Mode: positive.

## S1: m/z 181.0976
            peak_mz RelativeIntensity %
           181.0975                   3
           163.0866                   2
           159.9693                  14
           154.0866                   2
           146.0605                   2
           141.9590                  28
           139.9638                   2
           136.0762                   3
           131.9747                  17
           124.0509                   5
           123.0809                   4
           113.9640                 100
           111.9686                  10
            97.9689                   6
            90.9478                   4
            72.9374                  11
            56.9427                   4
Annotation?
Ion formula probably C9H13N2O2+. May be an in-source fragment. Some main peaks are unassigned, so the spectrum may be mixed. Observed at 2.2 min.

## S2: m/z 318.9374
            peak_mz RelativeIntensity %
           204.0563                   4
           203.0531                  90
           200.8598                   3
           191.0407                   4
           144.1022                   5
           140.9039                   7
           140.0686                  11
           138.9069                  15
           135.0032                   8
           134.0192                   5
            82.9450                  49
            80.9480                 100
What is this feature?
Reads as inorganic or metal-containing ion. (p = 0.80). Observed at 0.2 min.

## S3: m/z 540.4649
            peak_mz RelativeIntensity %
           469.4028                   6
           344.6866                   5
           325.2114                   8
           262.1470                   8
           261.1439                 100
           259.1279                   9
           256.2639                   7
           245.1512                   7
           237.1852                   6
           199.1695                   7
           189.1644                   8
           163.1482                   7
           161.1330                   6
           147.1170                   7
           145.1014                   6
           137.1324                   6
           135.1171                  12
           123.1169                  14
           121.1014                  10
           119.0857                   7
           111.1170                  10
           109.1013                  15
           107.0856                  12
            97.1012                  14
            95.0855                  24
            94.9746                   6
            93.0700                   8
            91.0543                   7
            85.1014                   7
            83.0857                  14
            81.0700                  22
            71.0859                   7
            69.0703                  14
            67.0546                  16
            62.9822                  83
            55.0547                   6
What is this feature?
By mass alone: 163.1482 C12H19+, 161.1330 C12H17+, 147.1170 C11H15+, 145.1014 C11H13+, 137.1324 C10H17+, 135.1171 C10H15+, 123.1169 C9H15+, 121.1014 C9H13+, 119.0857 C9H11+, 111.1170 C8H15+, 109.1013 C8H13+, 107.0856 C8H11+, 97.1012 C7H13+, 95.0855 C7H11+, 93.0700 C7H9+, 91.0543 C7H7+, 85.1014 C6H13+, 83.0857 C6H11+, 81.0700 C6H9+, 71.0859 C5H11+, 69.0703 C5H9+, 67.0546 C5H7+, 55.0547 C4H7+. Observed at 7.4 min.

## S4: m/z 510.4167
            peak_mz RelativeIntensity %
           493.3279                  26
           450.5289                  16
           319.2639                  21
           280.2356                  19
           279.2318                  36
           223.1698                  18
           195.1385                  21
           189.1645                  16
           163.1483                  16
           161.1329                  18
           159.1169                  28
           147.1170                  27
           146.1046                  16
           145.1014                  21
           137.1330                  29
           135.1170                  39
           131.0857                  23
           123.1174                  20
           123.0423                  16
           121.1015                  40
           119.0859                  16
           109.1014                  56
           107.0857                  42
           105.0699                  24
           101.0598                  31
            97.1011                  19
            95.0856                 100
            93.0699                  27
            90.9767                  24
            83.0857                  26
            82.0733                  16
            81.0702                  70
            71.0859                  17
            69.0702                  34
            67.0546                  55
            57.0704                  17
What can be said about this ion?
Tentative formulas, best first: C30H56NO5+, score 0.55. If C30H56NO5+: peaks explained: 319.2639 C21H35O2+, 279.2318 C18H31O2+, 223.1698 C14H23O2+, 195.1385 C12H19O2+, 189.1645 C14H21+, 163.1483 C12H19+, 161.1329 C12H17+, 159.1169 C12H15+, 147.1170 C11H15+, 145.1014 C11H13+, 137.1330 C10H17+, 135.1170 C10H15+, 131.0857 C10H11+, 123.1174 C9H15+, 121.1015 C9H13+, 119.0859 C9H11+, 109.1014 C8H13+, 107.0857 C8H11+, 105.0699 C8H9+, 101.0598 C5H9O2+, 97.1011 C7H13+, 95.0856 C7H11+, 93.0699 C7H9+, 83.0857 C6H11+, 81.0702 C6H9+, 71.0859 C5H11+, 69.0702 C5H9+, 67.0546 C5H7+, 57.0704 C4H9+. Observed at 6.3 min.

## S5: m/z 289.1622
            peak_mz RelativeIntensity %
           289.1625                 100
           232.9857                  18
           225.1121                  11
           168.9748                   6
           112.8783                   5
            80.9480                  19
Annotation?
Ion formula C12H26NaO6+; adduct and structure open. Another ion of the same compound would help confirm this. Observed at 2.4 min.

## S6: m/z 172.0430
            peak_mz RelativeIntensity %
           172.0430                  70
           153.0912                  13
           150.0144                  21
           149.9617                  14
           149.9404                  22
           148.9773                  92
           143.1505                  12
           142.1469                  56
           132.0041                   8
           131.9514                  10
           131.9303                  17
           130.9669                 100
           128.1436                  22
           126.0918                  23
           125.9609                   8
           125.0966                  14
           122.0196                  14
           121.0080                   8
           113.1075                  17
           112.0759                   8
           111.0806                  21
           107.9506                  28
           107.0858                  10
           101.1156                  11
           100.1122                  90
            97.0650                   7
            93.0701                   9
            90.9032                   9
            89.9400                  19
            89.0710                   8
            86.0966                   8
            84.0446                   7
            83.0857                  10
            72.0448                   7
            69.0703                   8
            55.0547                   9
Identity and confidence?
By mass alone: 112.0759 C6H10NO+, 97.0650 C6H9O+, 93.0701 C7H9+, 84.0446 C4H6NO+, 72.0448 C3H6NO+, 69.0703 C5H9+, 55.0547 C4H7+. Observed at 2.1 min.

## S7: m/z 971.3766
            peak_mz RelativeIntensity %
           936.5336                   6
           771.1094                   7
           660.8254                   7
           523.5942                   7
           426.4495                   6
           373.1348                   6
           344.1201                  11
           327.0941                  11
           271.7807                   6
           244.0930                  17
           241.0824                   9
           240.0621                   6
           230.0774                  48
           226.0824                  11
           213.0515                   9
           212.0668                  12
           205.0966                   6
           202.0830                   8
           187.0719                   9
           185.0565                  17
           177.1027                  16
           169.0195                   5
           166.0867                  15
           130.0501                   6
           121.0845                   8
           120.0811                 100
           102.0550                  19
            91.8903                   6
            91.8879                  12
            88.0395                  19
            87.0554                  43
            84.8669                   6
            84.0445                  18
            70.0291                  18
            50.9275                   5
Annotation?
By mass alone: 166.0867 C9H12NO2+, 130.0501 C5H8NO3+, 120.0811 C8H10N+, 102.0550 C4H8NO2+, 88.0395 C3H6NO2+, 87.0554 C3H7N2O+, 84.0445 C4H6NO+, 70.0291 C3H4NO+. Possible markers: 120.0811 (phenylalanine immonium), 84.0445 (glutamate or glutamine fragment). Observed at 2.9 min.

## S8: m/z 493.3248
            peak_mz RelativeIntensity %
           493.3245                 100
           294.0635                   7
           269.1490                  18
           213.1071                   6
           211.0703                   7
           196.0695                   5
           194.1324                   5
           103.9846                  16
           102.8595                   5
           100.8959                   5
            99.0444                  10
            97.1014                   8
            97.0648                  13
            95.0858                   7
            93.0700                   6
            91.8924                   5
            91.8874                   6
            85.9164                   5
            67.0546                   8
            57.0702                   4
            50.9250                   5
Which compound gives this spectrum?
By mass alone: 99.0444 C5H7O2+, 97.1014 C7H13+, 97.0648 C6H9O+, 95.0858 C7H11+, 93.0700 C7H9+, 67.0546 C5H7+, 57.0702 C4H9+. Observed at 7.2 min.

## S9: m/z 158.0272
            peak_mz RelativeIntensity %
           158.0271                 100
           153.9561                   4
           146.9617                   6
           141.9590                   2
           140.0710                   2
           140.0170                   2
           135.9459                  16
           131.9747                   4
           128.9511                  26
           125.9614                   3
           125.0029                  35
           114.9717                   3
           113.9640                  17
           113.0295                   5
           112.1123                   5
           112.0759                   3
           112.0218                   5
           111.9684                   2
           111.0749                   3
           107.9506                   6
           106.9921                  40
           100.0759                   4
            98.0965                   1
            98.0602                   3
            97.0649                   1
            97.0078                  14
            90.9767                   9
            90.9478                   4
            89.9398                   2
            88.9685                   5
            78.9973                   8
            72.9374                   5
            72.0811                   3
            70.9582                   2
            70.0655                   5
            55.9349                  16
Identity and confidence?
Reads as inorganic or metal-containing ion. (p = 0.80). Observed at 0.6 min.

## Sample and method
Sample origin: Homo sapiens
Mass spectrometer: Q Exactive
Study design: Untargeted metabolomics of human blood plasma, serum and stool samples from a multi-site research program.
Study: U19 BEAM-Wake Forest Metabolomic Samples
Tags: Serum, Plasma, Fecal
